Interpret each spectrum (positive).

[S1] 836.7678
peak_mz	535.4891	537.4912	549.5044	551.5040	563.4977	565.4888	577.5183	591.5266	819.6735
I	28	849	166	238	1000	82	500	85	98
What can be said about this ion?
Tentative composition C52H102NO6+. A better scan would help confirm this. Retention 1668 s.

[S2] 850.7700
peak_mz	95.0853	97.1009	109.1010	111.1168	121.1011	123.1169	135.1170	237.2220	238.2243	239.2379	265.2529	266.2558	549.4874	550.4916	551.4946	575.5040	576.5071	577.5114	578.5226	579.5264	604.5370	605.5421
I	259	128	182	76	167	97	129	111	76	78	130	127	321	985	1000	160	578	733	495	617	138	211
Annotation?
Small ions: 135.1170 C10H15+, 123.1169 C9H15+, 121.1011 C9H13+, 111.1168 C8H15+, 109.1010 C8H13+, 97.1009 C7H13+, 95.0853 C7H11+. Retention 1653 s.

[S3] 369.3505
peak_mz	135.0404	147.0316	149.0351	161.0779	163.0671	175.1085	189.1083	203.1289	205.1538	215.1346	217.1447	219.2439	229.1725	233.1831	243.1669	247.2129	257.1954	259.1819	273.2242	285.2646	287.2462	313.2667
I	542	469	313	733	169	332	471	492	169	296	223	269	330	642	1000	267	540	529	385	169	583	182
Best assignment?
Ion formula C27H45+; adduct and structure open. A better scan would help confirm this. Some main peaks are unassigned, so the spectrum may be mixed. Retention 1676 s.

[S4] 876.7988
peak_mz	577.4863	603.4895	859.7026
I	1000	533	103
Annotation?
Tentative composition C55H106NO6+. A better scan would help confirm this. Retention 1683 s.

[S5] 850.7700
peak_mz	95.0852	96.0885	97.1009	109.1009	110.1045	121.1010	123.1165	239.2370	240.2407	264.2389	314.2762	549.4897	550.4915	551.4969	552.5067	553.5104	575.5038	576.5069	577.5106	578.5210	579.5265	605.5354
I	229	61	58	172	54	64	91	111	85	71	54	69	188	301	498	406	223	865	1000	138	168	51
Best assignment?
Small ions: 123.1165 C9H15+, 121.1010 C9H13+, 109.1009 C8H13+, 97.1009 C7H13+, 95.0852 C7H11+. Retention 1663 s.

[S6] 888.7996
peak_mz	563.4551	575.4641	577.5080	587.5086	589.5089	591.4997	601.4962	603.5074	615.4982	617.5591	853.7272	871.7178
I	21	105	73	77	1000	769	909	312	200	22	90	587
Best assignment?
Ion formula C56H106NO6+; adduct and structure open. Some main peaks are unassigned, so the spectrum may be mixed. Retention 1677 s.

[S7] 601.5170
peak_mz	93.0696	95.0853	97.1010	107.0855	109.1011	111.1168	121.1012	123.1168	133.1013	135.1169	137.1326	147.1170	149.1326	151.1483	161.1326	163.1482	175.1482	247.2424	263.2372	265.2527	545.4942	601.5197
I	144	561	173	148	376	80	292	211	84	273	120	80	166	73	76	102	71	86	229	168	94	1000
annotation	C7H9+	C7H11+	C7H13+	C8H11+	C8H13+	C8H15+	C9H13+	C9H15+	C10H13+	C10H15+	C10H17+	C11H15+	C11H17+	C11H19+	C12H17+	C12H19+	C13H19+	C18H31+	C18H31O+	C18H33O+	C36H65O3+ (C3H4O lost)	C39H69O4+ (precursor)
Which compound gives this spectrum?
Tentative composition C39H69O4+. (p = 0.85). Retention 1659 s.

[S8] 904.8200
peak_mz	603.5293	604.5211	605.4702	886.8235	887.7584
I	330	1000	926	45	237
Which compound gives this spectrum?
Tentative composition C57H108NO6+. What was isolated is the M+2 isotope of that ion. Retention 1681 s.

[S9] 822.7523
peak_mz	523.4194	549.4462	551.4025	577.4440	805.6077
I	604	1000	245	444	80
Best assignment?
Ion formula C51H100NO6+; adduct and structure open. A better scan would help confirm this. Some main peaks are unassigned, so the spectrum may be mixed. Retention 1653 s.

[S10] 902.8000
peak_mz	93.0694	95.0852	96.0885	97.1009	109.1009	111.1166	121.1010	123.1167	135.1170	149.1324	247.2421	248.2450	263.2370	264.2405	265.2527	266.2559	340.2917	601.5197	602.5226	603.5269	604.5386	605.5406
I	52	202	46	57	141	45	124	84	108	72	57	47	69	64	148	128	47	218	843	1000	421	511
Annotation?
Small ions: 149.1324 C11H17+, 135.1170 C10H15+, 123.1167 C9H15+, 121.1010 C9H13+, 109.1009 C8H13+, 97.1009 C7H13+, 95.0852 C7H11+, 93.0694 C7H9+. Retention 1657 s.

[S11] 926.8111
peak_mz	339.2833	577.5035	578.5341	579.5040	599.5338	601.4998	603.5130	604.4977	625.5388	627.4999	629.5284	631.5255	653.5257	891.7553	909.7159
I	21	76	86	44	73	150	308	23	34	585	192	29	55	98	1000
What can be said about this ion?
Ion formula C59H108NO6+; adduct and structure open. A better scan would help confirm this. Some main peaks are unassigned, so the spectrum may be mixed. Retention 1664 s.

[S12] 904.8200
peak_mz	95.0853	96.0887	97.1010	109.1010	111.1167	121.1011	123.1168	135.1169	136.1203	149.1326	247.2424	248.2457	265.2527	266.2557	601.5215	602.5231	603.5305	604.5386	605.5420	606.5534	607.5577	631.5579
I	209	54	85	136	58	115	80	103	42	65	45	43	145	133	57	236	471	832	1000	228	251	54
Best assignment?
Tentative composition C57H108NO6+. What was isolated is the M+2 isotope of that ion. Retention 1689 s.

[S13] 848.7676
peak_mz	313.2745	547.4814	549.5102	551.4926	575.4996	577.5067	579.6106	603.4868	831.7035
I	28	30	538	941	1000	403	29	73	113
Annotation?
Ion formula C53H102NO6+; adduct and structure open. Retention 1672 s.

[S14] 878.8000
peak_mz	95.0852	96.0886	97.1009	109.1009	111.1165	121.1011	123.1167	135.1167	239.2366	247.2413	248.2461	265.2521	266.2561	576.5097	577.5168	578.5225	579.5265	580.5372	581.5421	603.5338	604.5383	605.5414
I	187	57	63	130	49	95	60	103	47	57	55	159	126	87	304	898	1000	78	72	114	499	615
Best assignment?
Small ions: 135.1167 C10H15+, 123.1167 C9H15+, 121.1011 C9H13+, 109.1009 C8H13+, 97.1009 C7H13+, 95.0852 C7H11+. Retention 1689 s.

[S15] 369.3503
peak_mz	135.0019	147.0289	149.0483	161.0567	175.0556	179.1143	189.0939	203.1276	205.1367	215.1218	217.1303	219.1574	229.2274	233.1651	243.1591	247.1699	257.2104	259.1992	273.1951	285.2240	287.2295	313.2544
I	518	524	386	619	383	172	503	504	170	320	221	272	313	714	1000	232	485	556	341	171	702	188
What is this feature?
Ion formula C27H45+; adduct and structure open. A better scan would help confirm this. Some main peaks are unassigned, so the spectrum may be mixed. Retention 1685 s.

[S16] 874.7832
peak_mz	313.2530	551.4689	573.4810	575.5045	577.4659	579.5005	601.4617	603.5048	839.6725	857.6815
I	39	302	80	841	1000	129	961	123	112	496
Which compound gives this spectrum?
Tentative composition C55H104NO6+. Retention 1674 s.

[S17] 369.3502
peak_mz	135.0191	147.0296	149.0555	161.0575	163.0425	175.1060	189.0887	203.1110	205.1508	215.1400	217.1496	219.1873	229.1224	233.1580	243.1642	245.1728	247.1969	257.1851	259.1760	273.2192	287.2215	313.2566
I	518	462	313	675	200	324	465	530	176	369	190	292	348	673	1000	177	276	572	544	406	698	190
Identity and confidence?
Ion formula C27H45+; adduct and structure open. A better scan would help confirm this. Some main peaks are unassigned, so the spectrum may be mixed. Retention 1668 s.

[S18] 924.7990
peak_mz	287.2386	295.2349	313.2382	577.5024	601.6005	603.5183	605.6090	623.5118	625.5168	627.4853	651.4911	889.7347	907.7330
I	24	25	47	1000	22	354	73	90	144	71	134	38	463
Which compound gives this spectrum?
Tentative composition C59H106NO6+. Retention 1662 s.

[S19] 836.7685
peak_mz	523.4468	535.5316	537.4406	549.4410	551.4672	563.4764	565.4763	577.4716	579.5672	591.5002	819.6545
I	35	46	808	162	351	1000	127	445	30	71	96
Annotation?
Tentative composition C52H102NO6+. Some main peaks are unassigned, so the spectrum may be mixed. Retention 1677 s.

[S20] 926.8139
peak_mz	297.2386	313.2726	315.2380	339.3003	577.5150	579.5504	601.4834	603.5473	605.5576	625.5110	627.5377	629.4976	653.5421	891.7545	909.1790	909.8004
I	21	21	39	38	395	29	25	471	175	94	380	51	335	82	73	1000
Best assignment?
Ion formula C59H108NO6+; adduct and structure open. A better scan would help confirm this. Retention 1674 s.

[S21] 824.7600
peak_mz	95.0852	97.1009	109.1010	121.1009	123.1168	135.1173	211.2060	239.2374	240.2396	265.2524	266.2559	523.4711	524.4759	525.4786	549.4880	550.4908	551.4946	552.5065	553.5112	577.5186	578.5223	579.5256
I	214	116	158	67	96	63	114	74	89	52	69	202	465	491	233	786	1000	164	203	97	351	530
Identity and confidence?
Tentative composition C51H100NO6+. What was isolated is the M+2 isotope of that ion. Retention 1656 s.

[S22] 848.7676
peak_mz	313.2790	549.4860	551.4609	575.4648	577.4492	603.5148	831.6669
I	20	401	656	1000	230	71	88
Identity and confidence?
Ion formula C53H102NO6+; adduct and structure open. A better scan would help confirm this. Some main peaks are unassigned, so the spectrum may be mixed. Retention 1661 s.

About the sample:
Acquired on: LTQ Velos ETD
Study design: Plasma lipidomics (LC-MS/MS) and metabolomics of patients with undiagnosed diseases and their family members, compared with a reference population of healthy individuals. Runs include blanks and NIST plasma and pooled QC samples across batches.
Run type: pooled QC
Method: LC-MS/MS lipidomics, positive mode
Data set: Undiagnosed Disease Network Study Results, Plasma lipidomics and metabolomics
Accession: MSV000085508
